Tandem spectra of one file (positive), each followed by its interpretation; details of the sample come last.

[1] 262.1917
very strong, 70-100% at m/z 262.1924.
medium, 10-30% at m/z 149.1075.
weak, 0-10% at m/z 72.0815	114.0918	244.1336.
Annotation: Tentative composition C15H24N3O+. tR 275 s.
Peaks: 72.0815 C4H10N+; 114.0918 C6H12NO+; 149.1075 C9H13N2+; 262.1924 precursor

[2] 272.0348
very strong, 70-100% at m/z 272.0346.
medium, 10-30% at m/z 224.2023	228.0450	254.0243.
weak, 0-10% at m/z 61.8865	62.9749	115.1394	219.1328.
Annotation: Losses from the precursor: H2O to 254.0243, CO2 to 228.0450. No confident formula. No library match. tR 272 s.

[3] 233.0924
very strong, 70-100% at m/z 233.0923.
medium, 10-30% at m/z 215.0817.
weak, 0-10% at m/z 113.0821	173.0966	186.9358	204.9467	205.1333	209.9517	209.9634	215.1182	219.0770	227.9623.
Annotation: [M+H]+ of C12H12N2O3; best candidate, uncertain: nalidixic acid, CCn1cc(C(=O)O)c(=O)c2ccc(C)nc21. tR 307 s.
Possible structures for C12H12N2O3 [M+H]+ (probability): nalidixic acid, CCn1cc(C(=O)O)c(=O)c2ccc(C)nc21: 70%; other: 30%
Peaks: 215.0817 C12H11N2O2+ (loss of H2O); 219.0770 C11H11N2O3+ (loss of CH2); 233.0923 precursor

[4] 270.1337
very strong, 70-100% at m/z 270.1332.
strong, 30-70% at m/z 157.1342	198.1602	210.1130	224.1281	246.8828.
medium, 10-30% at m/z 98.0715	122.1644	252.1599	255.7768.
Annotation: Tentative composition C13H20NO5+. tR 267 s.

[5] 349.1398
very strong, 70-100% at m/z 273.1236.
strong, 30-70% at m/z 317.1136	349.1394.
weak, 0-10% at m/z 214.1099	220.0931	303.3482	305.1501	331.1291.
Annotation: C17H21N2O6+; most likely C17H20N2O6 as [M+H]+. No structure assigned. tR 273 s.
Peaks: 273.1236 C15H17N2O3+ (loss of C2H4O3); 305.1501 C16H21N2O4+ (loss of CO2); 317.1136 C16H17N2O5+ (loss of CH4O); 331.1291 C17H19N2O5+ (loss of H2O); 349.1394 precursor

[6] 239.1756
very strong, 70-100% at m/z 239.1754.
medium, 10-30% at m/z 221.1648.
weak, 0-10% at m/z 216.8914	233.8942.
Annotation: C13H23N2O2+; most likely C13H22N2O2 as [M+H]+. No structure assigned. tR 292 s.
Peaks: 221.1648 C13H21N2O+ (loss of H2O); 239.1754 precursor

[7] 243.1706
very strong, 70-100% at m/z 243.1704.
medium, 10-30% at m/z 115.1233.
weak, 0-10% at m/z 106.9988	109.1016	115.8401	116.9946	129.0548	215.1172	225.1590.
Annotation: C12H23N2O3+; most likely C12H22N2O3 as [M+H]+. No structure assigned. tR 287 s.
Peaks: 109.1016 C8H13+; 115.1233 C6H15N2+; 129.0548 C6H9O3+; 243.1704 precursor

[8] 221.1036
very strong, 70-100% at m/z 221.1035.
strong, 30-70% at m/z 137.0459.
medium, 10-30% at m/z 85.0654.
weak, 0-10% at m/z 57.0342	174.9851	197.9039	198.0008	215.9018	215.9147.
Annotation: C10H13N4O2+; most likely C10H12N4O2 as [M+H]+. No structure assigned. tR 248 s.
Possible structures for C10H12N4O2 [M+H]+ (probability): CCC(=O)CCn1cnc2c(=O)[nH]cnc21 (in silico): 14%; other: 86%
Peaks: 57.0342 C3H5O+; 85.0654 C5H9O+; 137.0459 C5H5N4O+ (loss of C5H8O); 221.1035 precursor

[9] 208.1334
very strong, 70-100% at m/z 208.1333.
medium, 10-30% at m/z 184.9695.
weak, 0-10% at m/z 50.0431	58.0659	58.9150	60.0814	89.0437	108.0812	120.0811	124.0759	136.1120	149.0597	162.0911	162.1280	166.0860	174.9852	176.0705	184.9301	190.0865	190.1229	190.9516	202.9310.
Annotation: Tentative composition C12H18NO2+. This spectrum alone may not be enough to confirm it. tR 251 s.

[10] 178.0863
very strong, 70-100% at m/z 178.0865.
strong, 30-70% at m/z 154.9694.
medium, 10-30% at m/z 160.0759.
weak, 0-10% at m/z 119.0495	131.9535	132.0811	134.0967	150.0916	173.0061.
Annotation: Composition C10H12NO2+; not identified further. tR 293 s.
Peaks: 119.0495 C8H7O+ (loss of C2H5NO); 132.0811 C9H10N+ (loss of CH2O2); 134.0967 C9H12N+ (loss of CO2); 150.0916 C9H12NO+ (loss of CO); 160.0759 C10H10NO+ (loss of H2O); 178.0865 precursor

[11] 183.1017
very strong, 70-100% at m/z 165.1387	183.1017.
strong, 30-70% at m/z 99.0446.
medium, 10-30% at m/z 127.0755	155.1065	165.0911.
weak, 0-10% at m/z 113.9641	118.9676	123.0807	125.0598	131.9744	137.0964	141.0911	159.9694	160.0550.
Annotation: Tentative composition C10H15O3+. This spectrum alone may not be enough to confirm it. tR 281 s.
Peaks: 99.0446 C5H7O2+ (loss of C5H8O); 123.0807 C8H11O+ (loss of C2H4O2); 125.0598 C7H9O2+ (loss of C3H6O); 127.0755 C7H11O2+ (loss of C3H4O); 137.0964 C9H13O+ (loss of CH2O2); 141.0911 C8H13O2+ (loss of C2H2O); 155.1065 C9H15O2+ (loss of CO); 165.0911 C10H13O2+ (loss of H2O); 183.1017 precursor

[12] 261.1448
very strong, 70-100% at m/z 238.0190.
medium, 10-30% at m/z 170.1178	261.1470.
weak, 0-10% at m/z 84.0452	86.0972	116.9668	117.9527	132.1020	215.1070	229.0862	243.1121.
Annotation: Composition C11H21N2O5+; not identified further. A better scan would help confirm this. tR 272 s.

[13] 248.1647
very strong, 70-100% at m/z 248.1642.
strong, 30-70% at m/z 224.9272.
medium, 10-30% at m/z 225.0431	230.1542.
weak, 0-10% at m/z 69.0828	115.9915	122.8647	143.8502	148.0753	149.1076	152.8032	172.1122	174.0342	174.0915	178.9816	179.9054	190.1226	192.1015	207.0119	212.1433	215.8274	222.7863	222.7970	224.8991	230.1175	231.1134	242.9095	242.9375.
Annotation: Composition C15H22NO2+; not identified further. tR 278 s.

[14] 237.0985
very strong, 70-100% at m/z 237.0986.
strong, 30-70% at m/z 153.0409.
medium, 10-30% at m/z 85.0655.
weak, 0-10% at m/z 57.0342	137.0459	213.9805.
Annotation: C10H13N4O3+; most likely C10H12N4O3 as [M+H]+. No structure assigned. Likely class: Imidazopyrimidines. tR 271 s.
Peaks: 57.0342 C3H5O+; 85.0655 C5H9O+; 137.0459 C5H5N4O+; 153.0409 C5H5N4O2+ (loss of C5H8O); 237.0986 precursor

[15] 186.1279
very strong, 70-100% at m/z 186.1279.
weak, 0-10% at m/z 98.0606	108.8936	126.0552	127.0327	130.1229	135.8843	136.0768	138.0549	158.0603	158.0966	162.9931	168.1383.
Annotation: Composition C13H16N+; not identified further. May be an in-source fragment. tR 312 s.

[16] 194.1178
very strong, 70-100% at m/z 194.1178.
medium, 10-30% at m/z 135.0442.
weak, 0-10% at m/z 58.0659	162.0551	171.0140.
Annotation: [M]+ of C11H16NO2; a weak lead is (4-carboxyphenyl)methyl-trimethylazanium, C[N+](C)(C)Cc1ccc(C(=O)O)cc1 or something close to it. tR 288 s.
Possible structures for C11H16NO2 [M]+ (probability): (4-carboxyphenyl)methyl-trimethylazanium, C[N+](C)(C)Cc1ccc(C(=O)O)cc1: 34%; (3-carboxyphenyl)methyl-trimethylazanium, C[N+](C)(C)Cc1cccc(C(=O)O)c1: 6%; other: 60%
Peaks: 58.0659 C3H8N+; 135.0442 C8H7O2+ (loss of C3H9N); 194.1178 precursor

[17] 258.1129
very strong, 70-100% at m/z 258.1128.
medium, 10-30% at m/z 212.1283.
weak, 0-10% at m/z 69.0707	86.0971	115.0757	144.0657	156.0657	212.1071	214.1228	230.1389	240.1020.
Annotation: C15H16NO3+; most likely C15H15NO3 as [M+H]+. No structure assigned. tR 296 s.

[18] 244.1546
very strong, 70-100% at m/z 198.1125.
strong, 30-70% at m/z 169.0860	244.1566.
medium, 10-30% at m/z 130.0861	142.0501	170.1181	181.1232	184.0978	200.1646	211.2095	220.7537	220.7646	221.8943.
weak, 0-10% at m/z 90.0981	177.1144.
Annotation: Tentative composition C12H22NO4+. tR 266 s.
Peaks: 130.0861 C6H12NO2+; 142.0501 C6H8NO3+; 169.0860 C9H13O3+ (loss of C3H9NO); 170.1181 C9H16NO2+ (loss of C3H6O2); 181.1232 C11H17O2+ (loss of CH5NO2); 184.0978 C9H14NO3+ (loss of C3H8O); 198.1125 C10H16NO3+ (loss of C2H6O); 200.1646 C11H22NO2+ (loss of CO2); 244.1566 precursor

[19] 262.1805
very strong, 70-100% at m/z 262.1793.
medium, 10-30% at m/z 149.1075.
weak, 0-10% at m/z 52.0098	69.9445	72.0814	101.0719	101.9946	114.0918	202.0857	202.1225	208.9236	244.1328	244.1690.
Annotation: Low-mass fragments fit 114.0918 C6H12NO+, 72.0814 C4H10N+. No confident formula. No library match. tR 289 s.

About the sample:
Listed for the study as a whole: Synechococcus, environmental samples
MS platform: Orbitrap QExactive HF
Preparation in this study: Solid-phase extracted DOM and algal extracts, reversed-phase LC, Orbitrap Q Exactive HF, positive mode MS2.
Run details: material: algal extract
Project: DOM Interlab-LCMS 2021 - lab15
Keywords: DOM, Interlab Study
Accession: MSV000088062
